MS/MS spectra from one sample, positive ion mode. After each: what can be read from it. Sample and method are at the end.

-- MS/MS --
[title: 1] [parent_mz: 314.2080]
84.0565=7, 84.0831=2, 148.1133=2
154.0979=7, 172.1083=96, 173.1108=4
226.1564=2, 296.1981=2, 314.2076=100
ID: [M+H]+ of C15H27N3O4; best candidate, uncertain: CC(C)=CCCC(C(=O)O)C1CN(CC(O)CCO)C(=N)N1. (p = 0.54). RT = 186 s.
Peak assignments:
84.0565 C3H6N3+
154.0979 C7H12N3O+
172.1083 C7H14N3O2+
314.2076 C15H28N3O4+ (precursor)
Possible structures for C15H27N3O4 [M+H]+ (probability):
0.54 CC(C)=CCCC(C(=O)O)C1CN(CC(O)CCO)C(=N)N1
0.46 other

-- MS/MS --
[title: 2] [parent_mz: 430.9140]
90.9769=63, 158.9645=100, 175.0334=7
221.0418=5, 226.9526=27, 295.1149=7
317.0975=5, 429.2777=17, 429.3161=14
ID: Reads as salt cluster ion (C6H6O12Na7+). (p = 0.84). RT = 717 s

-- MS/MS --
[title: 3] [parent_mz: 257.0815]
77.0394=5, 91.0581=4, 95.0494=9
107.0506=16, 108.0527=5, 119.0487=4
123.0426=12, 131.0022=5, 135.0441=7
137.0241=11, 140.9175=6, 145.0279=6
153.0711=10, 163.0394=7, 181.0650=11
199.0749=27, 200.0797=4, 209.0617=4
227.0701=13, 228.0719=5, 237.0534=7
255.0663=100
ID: Likely Dihydrodaidzein, O=C1c2ccc(O)cc2OCC1c1ccc(O)cc1 (C15H12O4, [M+H]+). RT = 232 s

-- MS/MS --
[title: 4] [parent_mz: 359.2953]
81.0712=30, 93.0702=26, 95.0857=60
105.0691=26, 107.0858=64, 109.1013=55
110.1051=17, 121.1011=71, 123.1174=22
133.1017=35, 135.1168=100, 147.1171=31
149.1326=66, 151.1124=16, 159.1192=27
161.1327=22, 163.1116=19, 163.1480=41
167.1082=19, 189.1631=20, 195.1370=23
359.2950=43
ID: [M+H-H2O]+ of C24H40O3; best candidate, uncertain: Lithocholic acid, CC(CCC(=O)O)C1CCC2C3CCC4CC(O)CCC4(C)C3CCC12C. (p = 0.60). RT = 415 s.
Peak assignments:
93.0702 C7H9+
95.0857 C7H11+
105.0691 C8H9+
107.0858 C8H11+
109.1013 C8H13+
121.1011 C9H13+
123.1174 C9H15+
133.1017 C10H13+
135.1168 C10H15+
147.1171 C11H15+
149.1326 C11H17+
151.1124 C10H15O+
161.1327 C12H17+
163.1116 C11H15O+
163.1480 C12H19+
189.1631 C14H21+
359.2950 C24H39O2+ (precursor)
Possible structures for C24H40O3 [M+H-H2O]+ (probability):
0.60 Lithocholic acid, CC(CCC(=O)O)C1CCC2C3CCC4CC(O)CCC4(C)C3CCC12C
0.04 CC(CCC(=O)O)C1CCC2C3CCC4CCCC(O)C4(C)C3CCC12C
0.03 7alpha-Hydroxy-5beta-cholan-24-oic Acid, CC(CCC(=O)O)C1CCC2C3C(O)CC4CCCCC4(C)C3CCC12C
0.33 other

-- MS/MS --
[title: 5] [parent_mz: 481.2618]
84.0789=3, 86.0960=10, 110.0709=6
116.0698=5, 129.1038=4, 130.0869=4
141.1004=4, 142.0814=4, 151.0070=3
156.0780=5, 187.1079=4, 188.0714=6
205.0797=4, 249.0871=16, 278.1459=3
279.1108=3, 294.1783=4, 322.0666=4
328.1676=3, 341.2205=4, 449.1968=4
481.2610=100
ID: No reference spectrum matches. No confident formula. By mass alone: 130.0869 C6H12NO2+, 110.0709 C5H8N3+, 86.0960 C5H12N+. Often a marker: 110.0709 (histidine immonium), 86.0960 (leucine or isoleucine immonium); isomers are possible. RT = 189 s

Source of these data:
Sample origin: Mus musculus
Mass spectrometer: maXis
Study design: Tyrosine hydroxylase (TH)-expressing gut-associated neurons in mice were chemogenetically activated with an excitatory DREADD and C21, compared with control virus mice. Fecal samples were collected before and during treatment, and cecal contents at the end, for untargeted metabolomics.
Sample: time: day 5 of C21; material: feces; treatment: activating DREADD virus with C21; genotype: TH-Cre
Keywords: mouse, enteric nervous system
